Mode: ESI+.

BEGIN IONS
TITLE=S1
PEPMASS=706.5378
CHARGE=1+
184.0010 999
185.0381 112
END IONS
Ion formula C38H77NO8P+; adduct and structure open. A better scan would help confirm this. Eluted at 1976 s.

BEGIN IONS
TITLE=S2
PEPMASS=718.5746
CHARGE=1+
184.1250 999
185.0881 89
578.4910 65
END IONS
Tentative composition C40H81NO7P+. Likely class: Glycerophospholipids. (p = 0.59). Eluted at 1979 s.
Peaks: 578.4910: C32H69NO5P+

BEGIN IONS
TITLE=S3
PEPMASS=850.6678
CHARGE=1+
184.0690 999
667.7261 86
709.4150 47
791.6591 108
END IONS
Tentative composition C50H93NO7P+. Eluted at 1980 s.

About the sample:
Organism or sample type: Homo sapiens
Instrument: Orbitrap Eclipse
Method: MS/MS in quadrupole linear ion trap
Material: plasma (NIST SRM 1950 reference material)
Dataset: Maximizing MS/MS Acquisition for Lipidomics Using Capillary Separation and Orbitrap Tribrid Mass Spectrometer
